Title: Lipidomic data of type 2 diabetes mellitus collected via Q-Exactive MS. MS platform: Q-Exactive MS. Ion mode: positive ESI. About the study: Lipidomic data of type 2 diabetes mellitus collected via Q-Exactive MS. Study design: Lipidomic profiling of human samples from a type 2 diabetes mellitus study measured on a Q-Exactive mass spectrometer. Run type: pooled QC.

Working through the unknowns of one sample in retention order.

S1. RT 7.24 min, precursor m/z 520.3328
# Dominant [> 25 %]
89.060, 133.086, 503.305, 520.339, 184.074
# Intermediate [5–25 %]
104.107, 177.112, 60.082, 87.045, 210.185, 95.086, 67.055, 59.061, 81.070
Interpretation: [M+NH4]+ of C22H46O12; probably undecaethylene glycol, OCCOCCOCCOCCOCCOCCOCCOCCOCCOCCOCCO or a near isomer.
Candidates for C22H46O12 [M+NH4]+, with the chance of each: undecaethylene glycol, OCCOCCOCCOCCOCCOCCOCCOCCOCCOCCOCCO: 36%; other: 64%

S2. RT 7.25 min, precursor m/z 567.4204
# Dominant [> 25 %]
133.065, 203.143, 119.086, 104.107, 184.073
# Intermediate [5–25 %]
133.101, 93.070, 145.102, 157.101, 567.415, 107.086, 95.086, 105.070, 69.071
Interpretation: Main product ions: 203.143 C14H19O+, 133.101 C10H13+, 133.065 C9H9O+, 119.086 C9H11+. [M+H]+ of C40H54O2; a weak lead is 4'-hydroxyechinenone, CC(C=CC=C(C)C=CC1=C(C)C(=O)CCC1(C)C)=CC=CC=C(C)C=CC=C(C)C=CC1=C(C)C(O)CCC1(C)C or something close to it.
Candidates for C40H54O2 [M+H]+, with the chance of each: 3'-Hydroxyechinenone, CC(C=CC=C(C)C=CC1=C(C)CC(O)CC1(C)C)=CC=CC=C(C)C=CC=C(C)C=CC1=C(C)C(=O)CCC1(C)C: 17%; 4'-hydroxyechinenone, CC(C=CC=C(C)C=CC1=C(C)C(=O)CCC1(C)C)=CC=CC=C(C)C=CC=C(C)C=CC1=C(C)C(O)CCC1(C)C: 10%; CC(C=CC=C(C)C=CC1=C(C)C(=O)CCC1(C)C)=CC=CC=C(C)C=CC=C(C)C=CC1=C(C)CCC(O)C1(C)C: 4%; other: 69%

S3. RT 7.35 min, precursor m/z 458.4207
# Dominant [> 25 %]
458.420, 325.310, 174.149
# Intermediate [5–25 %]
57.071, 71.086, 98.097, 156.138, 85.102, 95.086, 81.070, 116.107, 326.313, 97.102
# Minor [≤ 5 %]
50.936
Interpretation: Composition C27H56NO4+; not identified further.

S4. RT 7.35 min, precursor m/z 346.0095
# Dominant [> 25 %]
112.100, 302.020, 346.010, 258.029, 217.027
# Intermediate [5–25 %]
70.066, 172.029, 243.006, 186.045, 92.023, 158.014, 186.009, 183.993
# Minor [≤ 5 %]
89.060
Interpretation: Losses from the precursor: CO2 to 302.020. Small ions: 70.066 C4H8N+. Possible markers: 70.066 (proline immonium).

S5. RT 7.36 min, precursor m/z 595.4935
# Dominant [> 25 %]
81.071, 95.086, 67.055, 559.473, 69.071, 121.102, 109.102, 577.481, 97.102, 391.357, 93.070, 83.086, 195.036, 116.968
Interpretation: Ion C36H67O6+, likely [M+H]+ of C36H66O6; structure open.

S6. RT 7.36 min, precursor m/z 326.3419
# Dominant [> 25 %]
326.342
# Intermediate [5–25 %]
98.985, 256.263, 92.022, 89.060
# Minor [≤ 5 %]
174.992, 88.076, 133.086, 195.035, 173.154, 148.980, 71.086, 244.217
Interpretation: Ion C21H44NO+, likely [M+H]+ of C21H43NO; structure open.

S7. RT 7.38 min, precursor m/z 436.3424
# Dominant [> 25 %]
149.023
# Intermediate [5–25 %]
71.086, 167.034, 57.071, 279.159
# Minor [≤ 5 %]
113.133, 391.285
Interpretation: Assigned ions: 167.034 C8H7O4+, 149.023 C8H5O3+, 71.086 C5H11+, 57.071 C4H9+. Ion C26H46NO4+, likely [M+NH4]+ of C26H42O4; structure open.
Candidates for C26H42O4 [M+NH4]+, with the chance of each: Dinonyl phthalate, CCCCCCCCCOC(=O)c1ccccc1C(=O)OCCCCCCCCC: 11%; Octyl decyl phthalate, CCCCCCCCCCOC(=O)c1ccccc1C(=O)OCCCCCCCC: 5%; 1-O-heptyl 2-O-undecyl benzene-1,2-dicarboxylate, CCCCCCCCCCCOC(=O)c1ccccc1C(=O)OCCCCCCC: 4%; bis(2-ethylheptyl) benzene-1,2-dicarboxylate, CCCCCC(CC)COC(=O)c1ccccc1C(=O)OCC(CC)CCCCC: 3%; other: 77%

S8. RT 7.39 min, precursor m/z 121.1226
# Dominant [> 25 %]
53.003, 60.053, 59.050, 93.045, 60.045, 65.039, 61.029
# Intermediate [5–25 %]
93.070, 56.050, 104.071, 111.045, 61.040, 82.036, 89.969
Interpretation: Unassigned.
